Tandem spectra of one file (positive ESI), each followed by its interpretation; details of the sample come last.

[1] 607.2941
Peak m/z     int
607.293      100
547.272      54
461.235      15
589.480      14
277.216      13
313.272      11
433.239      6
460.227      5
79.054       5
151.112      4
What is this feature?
Likely formula C36H38N4O5 ([M+H]+, ion C36H39N4O5+). Likely class: Tetrapyrroles and derivatives. Confidence 0.75. Retention 15.1 min.
Fragment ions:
79.054 = C6H7+
151.112 = C10H15O+
277.216 = C18H29O2+
460.227 = C32H30NO2+
461.235 = C30H29N4O+
547.272 = C34H35N4O3+ (loss of C2H4O2)
607.293 = C36H39N4O5+ precursor

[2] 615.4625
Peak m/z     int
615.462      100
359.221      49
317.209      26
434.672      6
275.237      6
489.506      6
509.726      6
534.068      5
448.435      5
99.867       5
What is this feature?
Best ion formula, uncertain: C38H63O6+. Retention 15.0 min.

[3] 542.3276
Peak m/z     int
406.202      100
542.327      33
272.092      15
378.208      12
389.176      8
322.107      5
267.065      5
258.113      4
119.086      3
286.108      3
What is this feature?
Tentative formulas, best first: C35H44NO4+ (score 0.54, explains 100%). If C35H44NO4+: main product ions: 406.202 C25H28NO4+, 389.176 C25H25O4+, 378.208 C24H28NO3+, 322.107 C19H16NO4+, 272.092 C15H14NO4+, 267.065 C16H11O4+, 258.113 C15H16NO3+. Retention 14.5 min.

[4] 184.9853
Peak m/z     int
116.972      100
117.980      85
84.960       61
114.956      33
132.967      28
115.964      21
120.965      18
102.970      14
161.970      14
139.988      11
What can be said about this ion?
Likely inorganic or metal-containing ion. Confidence 0.80. Retention 15.5 min.

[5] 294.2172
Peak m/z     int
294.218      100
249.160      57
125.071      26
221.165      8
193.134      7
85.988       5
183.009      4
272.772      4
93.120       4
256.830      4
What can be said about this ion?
Neutral losses: C2H7N to 249.160. Tentative formulas, best first: C16H28N3O2+ (score 0.64, explains 64%). If C16H28N3O2+: fragment formulas: 249.160 C14H21N2O2+, 221.165 C13H21N2O+, 193.134 C11H17N2O+, 125.071 C6H9N2O+. Retention 14.6 min.

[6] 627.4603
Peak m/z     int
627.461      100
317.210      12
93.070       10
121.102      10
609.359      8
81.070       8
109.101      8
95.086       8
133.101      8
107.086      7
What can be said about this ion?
Best ion formula, uncertain: C37H64NaO6+. Retention 14.4 min.
Fragment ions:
81.070 = C6H9+
93.070 = C7H9+
95.086 = C7H11+
107.086 = C8H11+
109.101 = C8H13+
121.102 = C9H13+
133.101 = C10H13+
627.461 = C37H64NaO6+ precursor

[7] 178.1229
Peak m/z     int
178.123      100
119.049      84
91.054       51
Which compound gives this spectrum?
The ion is C11H16NO+. Confidence 1.00. Retention 15.3 min.
Structure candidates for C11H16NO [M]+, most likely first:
trimethyl(phenacyl)azanium, C[N+](C)(C)CC(=O)c1ccccc1, p=0.28
(2-formylphenyl)methyl-trimethylazanium, C[N+](C)(C)Cc1ccccc1C=O, p=0.18
[(E)-2-(4-hydroxyphenyl)ethenyl]-trimethylazanium, C[N+](C)(C)C=Cc1ccc(O)cc1, p=0.13
trimethyl-(4-methylbenzoyl)azanium, Cc1ccc(C(=O)[N+](C)(C)C)cc1, p=0.05
none of these, p=0.36
Fragment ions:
91.054 = C7H7+ (loss of C4H9NO)
119.049 = C8H7O+ (loss of C3H9N)
178.123 = C11H16NO+ precursor

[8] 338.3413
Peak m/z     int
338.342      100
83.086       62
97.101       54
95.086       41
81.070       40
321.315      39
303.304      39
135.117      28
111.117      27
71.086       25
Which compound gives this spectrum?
Likely formula C22H43NO ([M+H]+, ion C22H44NO+). Likely class: Fatty Acyls. Confidence 0.98. Retention 14.3 min.
Fragment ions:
71.086 = C5H11+
81.070 = C6H9+
83.086 = C6H11+
95.086 = C7H11+
97.101 = C7H13+
111.117 = C8H15+
135.117 = C10H15+
303.304 = C22H39+ (loss of H2O + NH3)
321.315 = C22H41O+ (loss of NH3)
338.342 = C22H44NO+ precursor

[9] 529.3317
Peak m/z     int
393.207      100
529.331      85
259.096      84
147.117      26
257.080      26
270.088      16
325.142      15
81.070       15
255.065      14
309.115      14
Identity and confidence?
Tentative formulas, best first: C35H45O4+ (score 0.65, explains 95%). If C35H45O4+: main product ions: 393.207 C25H29O4+, 325.142 C20H21O4+, 259.096 C15H15O4+, 257.080 C15H13O4+, 255.065 C15H11O4+, 147.117 C11H15+, 81.070 C6H9+. Retention 14.4 min.

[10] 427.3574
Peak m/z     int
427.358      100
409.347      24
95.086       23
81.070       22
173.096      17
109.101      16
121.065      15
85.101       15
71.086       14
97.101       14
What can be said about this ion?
The ion is C29H47O2+. Likely class: Steroids and steroid derivatives. A better scan would help confirm this. Confidence 0.98. Retention 14.3 min.
Fragment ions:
71.086 = C5H11+
81.070 = C6H9+
85.101 = C6H13+
95.086 = C7H11+
97.101 = C7H13+
109.101 = C8H13+
121.065 = C8H9O+
173.096 = C12H13O+
409.347 = C29H45O+ (loss of H2O)
427.358 = C29H47O2+ precursor

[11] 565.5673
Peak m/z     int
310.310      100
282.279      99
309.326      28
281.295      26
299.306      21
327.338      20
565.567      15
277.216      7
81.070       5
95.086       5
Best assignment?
Likely N-[2-(hexadecanoylamino)ethyl]octadecanamide, CCCCCCCCCCCCCCCCCC(=O)NCCNC(=O)CCCCCCCCCCCCCCC or a close isomer (C36H72N2O2, [M+H]+). Confidence 0.72. Retention 14.3 min.
Structure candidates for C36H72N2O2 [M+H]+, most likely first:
N-[2-(hexadecanoylamino)ethyl]octadecanamide, CCCCCCCCCCCCCCCCCC(=O)NCCNC(=O)CCCCCCCCCCCCCCC, p=0.72
none of these, p=0.28
Fragment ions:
81.070 = C6H9+
95.086 = C7H11+
277.216 = C18H29O2+
281.295 = C18H37N2+
282.279 = C18H36NO+
299.306 = C18H39N2O+
309.326 = C20H41N2+
310.310 = C20H40NO+
327.338 = C20H43N2O+
565.567 = C36H73N2O2+ precursor

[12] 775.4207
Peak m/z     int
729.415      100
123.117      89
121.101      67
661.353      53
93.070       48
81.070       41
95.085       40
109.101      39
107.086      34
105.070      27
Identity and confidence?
Neutral losses: CH2O2 to 729.415. Low-mass fragments fit 123.117 C9H15+, 121.101 C9H13+, 109.101 C8H13+, 107.086 C8H11+, 105.070 C8H9+, 95.085 C7H11+, 93.070 C7H9+, 81.070 C6H9+. Retention 14.3 min.

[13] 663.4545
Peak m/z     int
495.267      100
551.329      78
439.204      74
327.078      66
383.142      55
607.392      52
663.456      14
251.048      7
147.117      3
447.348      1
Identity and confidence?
Neutral losses: C4H8 to 607.392. Tentative formulas, best first: C42H64O4P+ (score 0.57, explains 96%). The first would be C42H63O4P as [M+H]+. If C42H64O4P+: main product ions: 607.392 C38H56O4P+, 551.329 C34H48O4P+, 495.267 C30H40O4P+, 439.204 C26H32O4P+, 383.142 C22H24O4P+, 327.078 C18H16O4P+, 251.048 C12H12O4P+. Retention 14.4 min.

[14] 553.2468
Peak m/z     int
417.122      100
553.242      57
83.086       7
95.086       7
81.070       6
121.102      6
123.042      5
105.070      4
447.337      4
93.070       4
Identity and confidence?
Low-mass fragments fit 121.102 C9H13+, 95.086 C7H11+, 83.086 C6H11+, 81.070 C6H9+. Retention 14.3 min.

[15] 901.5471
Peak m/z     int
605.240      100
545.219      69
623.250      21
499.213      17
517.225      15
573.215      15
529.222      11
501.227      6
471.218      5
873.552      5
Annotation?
Likely formula C55H72N4O7 ([M+H]+, ion C55H73N4O7+). Confidence 0.85. Retention 14.3 min.
Structure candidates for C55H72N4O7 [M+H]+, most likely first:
C=Cc1c(C)c2cc3nc(c4c5[nH]c(cc6nc(cc1[nH]2)C(C=O)=C6CC)c(C)c5C(=O)C4(O)C(=O)OC)C(CCC(=O)OCC=C(C)CCCC(C)CCCC(C)CCCC(C)C)C3C, p=0.30
C=Cc1c(C)c2cc3nc(c4c5[nH]c(cc6nc(cc1[nH]2)C(C=O)=C6CC)c(C)c5C(=O)C4C(=O)OC)C(CCC(=O)OCC=C(C)CCCC(C)CCCC(C)CCCC(C)C)C3(C)O (in silico), p=0.03
none of these, p=0.67
Fragment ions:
545.219 = C33H29N4O4+
573.215 = C34H29N4O5+
605.240 = C35H33N4O6+
623.250 = C35H35N4O7+
873.552 = C54H73N4O6+ (loss of CO)

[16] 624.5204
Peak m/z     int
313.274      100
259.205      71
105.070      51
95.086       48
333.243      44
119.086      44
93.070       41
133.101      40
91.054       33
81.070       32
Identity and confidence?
Best ion formula, uncertain: C37H70NO6+. Retention 14.3 min.
Fragment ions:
81.070 = C6H9+
91.054 = C7H7+
93.070 = C7H9+
95.086 = C7H11+
105.070 = C8H9+
119.086 = C9H11+
133.101 = C10H13+
259.205 = C18H27O+
313.274 = C19H37O3+
333.243 = C21H33O3+

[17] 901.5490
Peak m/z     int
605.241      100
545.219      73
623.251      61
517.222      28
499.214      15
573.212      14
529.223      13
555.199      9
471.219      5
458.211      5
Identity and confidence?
Likely formula C55H72N4O7 ([M+H]+, ion C55H73N4O7+). Confidence 0.85. Retention 15.4 min.
Structure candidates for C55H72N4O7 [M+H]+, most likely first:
C=Cc1c(C)c2cc3nc(c4c5[nH]c(cc6nc(cc1[nH]2)C(C=O)=C6CC)c(C)c5C(=O)C4(O)C(=O)OC)C(CCC(=O)OCC=C(C)CCCC(C)CCCC(C)CCCC(C)C)C3C, p=0.30
C=Cc1c(C)c2cc3nc(c4c5[nH]c(cc6nc(cc1[nH]2)C(C=O)=C6CC)c(C)c5C(=O)C4C(=O)OC)C(CCC(=O)OCC=C(C)CCCC(C)CCCC(C)CCCC(C)C)C3(C)O (in silico), p=0.03
none of these, p=0.67
Fragment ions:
458.211 = C32H28NO2+
545.219 = C33H29N4O4+
573.212 = C34H29N4O5+
605.241 = C35H33N4O6+
623.251 = C35H35N4O7+

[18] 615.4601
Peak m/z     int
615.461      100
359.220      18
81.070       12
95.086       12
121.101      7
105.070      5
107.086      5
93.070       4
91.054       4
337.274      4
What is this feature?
Best ion formula, uncertain: C36H64NaO6+. Confidence 0.55. Retention 14.6 min.
Fragment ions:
81.070 = C6H9+
91.054 = C7H7+
93.070 = C7H9+
95.086 = C7H11+
105.070 = C8H9+
107.086 = C8H11+
121.101 = C9H13+
337.274 = C21H37O3+
359.220 = C20H32NaO4+
615.461 = C36H64NaO6+ precursor

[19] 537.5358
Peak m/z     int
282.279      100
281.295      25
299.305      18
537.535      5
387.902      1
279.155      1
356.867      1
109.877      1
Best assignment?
Likely N-[2-(hexadecanoylamino)ethyl]hexadecanamide, CCCCCCCCCCCCCCCC(=O)NCCNC(=O)CCCCCCCCCCCCCCC or a close isomer (C34H68N2O2, [M+H]+). Confidence 0.73. Retention 14.9 min.
Structure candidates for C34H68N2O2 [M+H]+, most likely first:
N-[2-(hexadecanoylamino)ethyl]hexadecanamide, CCCCCCCCCCCCCCCC(=O)NCCNC(=O)CCCCCCCCCCCCCCC, p=0.73
2-hexyl-N-[2-(2-hexyldecanoylamino)ethyl]decanamide, CCCCCCCCC(CCCCCC)C(=O)NCCNC(=O)C(CCCCCC)CCCCCCCC, p=0.04
none of these, p=0.23
Fragment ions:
281.295 = C18H37N2+
282.279 = C18H36NO+
299.305 = C18H39N2O+
537.535 = C34H69N2O2+ precursor

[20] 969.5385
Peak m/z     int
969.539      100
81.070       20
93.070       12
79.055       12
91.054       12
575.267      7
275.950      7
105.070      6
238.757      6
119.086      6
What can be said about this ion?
Best ion formula, uncertain: C56H74N4NaO9+. This ion alone may not settle the call. Confidence 0.57. Retention 14.6 min.
Fragment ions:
79.055 = C6H7+
81.070 = C6H9+
91.054 = C7H7+
93.070 = C7H9+
105.070 = C8H9+
119.086 = C9H11+
969.539 = C56H74N4NaO9+ precursor

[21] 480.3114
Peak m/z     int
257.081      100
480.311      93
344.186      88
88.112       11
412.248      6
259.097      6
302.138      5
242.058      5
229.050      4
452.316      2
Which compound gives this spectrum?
Tentative formulas, best first: C30H42NO4+ (score 0.83, explains 97%). If C30H42NO4+: main product ions: 412.248 C25H34NO4+, 344.186 C20H26NO4+, 302.138 C17H20NO4+, 259.097 C15H15O4+, 257.081 C15H13O4+, 88.112 C5H14N+. Retention 14.6 min.

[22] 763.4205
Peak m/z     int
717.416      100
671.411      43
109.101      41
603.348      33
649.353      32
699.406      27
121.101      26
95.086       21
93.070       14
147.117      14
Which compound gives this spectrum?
Neutral losses: CH2O2 to 717.416, CH2O2 + H2O to 699.406. Low-mass fragments fit 147.117 C11H15+, 121.101 C9H13+, 109.101 C8H13+, 95.086 C7H11+, 93.070 C7H9+. Retention 14.3 min.

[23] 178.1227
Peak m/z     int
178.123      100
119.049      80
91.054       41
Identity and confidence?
The ion is C11H16NO+. Confidence 1.00. Retention 15.4 min.
Structure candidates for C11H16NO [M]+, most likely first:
trimethyl(phenacyl)azanium, C[N+](C)(C)CC(=O)c1ccccc1, p=0.28
(2-formylphenyl)methyl-trimethylazanium, C[N+](C)(C)Cc1ccccc1C=O, p=0.18
[(E)-2-(4-hydroxyphenyl)ethenyl]-trimethylazanium, C[N+](C)(C)C=Cc1ccc(O)cc1, p=0.13
trimethyl-(4-methylbenzoyl)azanium, Cc1ccc(C(=O)[N+](C)(C)C)cc1, p=0.05
none of these, p=0.36
Fragment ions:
91.054 = C7H7+ (loss of C4H9NO)
119.049 = C8H7O+ (loss of C3H9N)
178.123 = C11H16NO+ precursor

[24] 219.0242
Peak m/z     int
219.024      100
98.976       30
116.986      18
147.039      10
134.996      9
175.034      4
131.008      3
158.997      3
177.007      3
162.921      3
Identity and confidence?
Likely inorganic or metal-containing ion. A better scan would help confirm this. Confidence 0.78. Retention 15.5 min.

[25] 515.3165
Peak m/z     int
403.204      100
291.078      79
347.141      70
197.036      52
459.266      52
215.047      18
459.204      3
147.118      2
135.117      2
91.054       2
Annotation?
Best ion formula, uncertain: C34H43O4+. This ion alone may not settle the call. Much of the strong signal is not assigned to this ion. Retention 14.5 min.

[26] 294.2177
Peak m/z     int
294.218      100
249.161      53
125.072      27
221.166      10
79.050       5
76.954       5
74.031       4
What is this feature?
Neutral losses: C2H7N to 249.161. Tentative formulas, best first: C16H28N3O2+ (score 0.80, explains 81%). The first would be C16H27N3O2 as [M+H]+. If C16H28N3O2+: fragment formulas: 249.161 C14H21N2O2+, 221.166 C13H21N2O+, 125.072 C6H9N2O+. Retention 15.1 min.

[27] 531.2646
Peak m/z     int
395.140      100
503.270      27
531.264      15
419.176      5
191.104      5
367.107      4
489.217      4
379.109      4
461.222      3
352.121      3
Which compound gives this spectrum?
Neutral losses: CO to 503.270. Tentative formulas, best first: C35H35N2O3+ (score 0.16, explains 95%). Retention 14.3 min.

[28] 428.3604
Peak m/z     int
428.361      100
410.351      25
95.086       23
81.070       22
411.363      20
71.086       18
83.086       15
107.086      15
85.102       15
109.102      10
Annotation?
Best ion formula, uncertain: C29H47O2+. The selected precursor is its M+1 isotope peak. Confidence 0.79. Retention 14.3 min.

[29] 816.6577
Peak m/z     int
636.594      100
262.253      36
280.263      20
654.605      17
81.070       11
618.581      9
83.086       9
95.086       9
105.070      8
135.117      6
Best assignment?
A weak lead: HexCer 40:1;O4, C46H89NO10, [M+H]+. Confidence 0.66. Retention 14.5 min.
Fragment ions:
81.070 = C6H9+
83.086 = C6H11+
95.086 = C7H11+
105.070 = C8H9+
135.117 = C10H15+
262.253 = C18H32N+
280.263 = C18H34NO+
618.581 = C40H76NO3+
636.594 = C40H78NO4+
654.605 = C40H80NO5+

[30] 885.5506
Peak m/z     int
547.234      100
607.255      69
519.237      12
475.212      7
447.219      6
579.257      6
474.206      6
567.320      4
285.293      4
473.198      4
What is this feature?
Tentatively Pheophytin-b, C=Cc1c(C)c2cc3nc(c4c5[nH]c(cc6nc(cc1[nH]2)C(C=O)=C6CC)c(C)c5C(=O)C4C(=O)OC)C(CCC(=O)OCC=C(C)CCCC(C)CCCC(C)CCCC(C)C)C3C or a related isomer (C55H72N4O6, [M+H]+). Confidence 0.63. Retention 15.3 min.
Structure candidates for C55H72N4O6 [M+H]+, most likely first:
Pheophytin-b, C=Cc1c(C)c2cc3nc(c4c5[nH]c(cc6nc(cc1[nH]2)C(C=O)=C6CC)c(C)c5C(=O)C4C(=O)OC)C(CCC(=O)OCC=C(C)CCCC(C)CCCC(C)CCCC(C)C)C3C, p=0.63
none of these, p=0.37
Fragment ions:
474.206 = C32H28NO3+
547.234 = C33H31N4O4+
607.255 = C35H35N4O6+

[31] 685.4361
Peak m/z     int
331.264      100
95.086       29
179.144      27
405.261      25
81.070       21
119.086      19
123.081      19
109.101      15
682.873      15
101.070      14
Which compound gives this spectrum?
The ion is C42H63NaO4P+. This ion alone may not settle the call. Retention 14.7 min.

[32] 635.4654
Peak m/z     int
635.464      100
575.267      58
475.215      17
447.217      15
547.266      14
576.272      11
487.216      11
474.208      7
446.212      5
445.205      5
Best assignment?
The ion is C39H64NaO5+. This ion alone may not settle the call. Retention 14.7 min.

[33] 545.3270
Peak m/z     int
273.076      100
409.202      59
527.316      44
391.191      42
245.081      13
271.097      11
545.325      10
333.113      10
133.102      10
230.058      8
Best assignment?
Neutral losses: H2O to 527.316. Tentative formulas, best first: C35H45O5+ (score 0.88, explains 100%); C30H50NaO5S+ (score 0.09, explains 100%). If C35H45O5+: fragment formulas: 527.316 C35H43O4+, 409.202 C25H29O5+, 391.191 C25H27O4+, 333.113 C21H17O4+, 273.076 C15H13O5+, 271.097 C16H15O4+, 245.081 C14H13O4+, 133.102 C10H13+. Retention 14.7 min.

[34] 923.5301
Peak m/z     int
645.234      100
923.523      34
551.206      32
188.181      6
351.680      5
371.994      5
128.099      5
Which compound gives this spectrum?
Likely formula C55H72N4O7 ([M+Na]+, ion C55H72N4NaO7+). Retention 15.5 min.

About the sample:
Organism: Solanum lycopersicum
Acquired on: Q Exactive
Preparation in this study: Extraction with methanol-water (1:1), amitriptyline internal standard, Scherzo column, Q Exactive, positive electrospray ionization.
Extract: moist swab (50% ethanol)
Material: Surface
Method: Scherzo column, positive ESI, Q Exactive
Study: Tomato Endophyte Positive Mode
Repository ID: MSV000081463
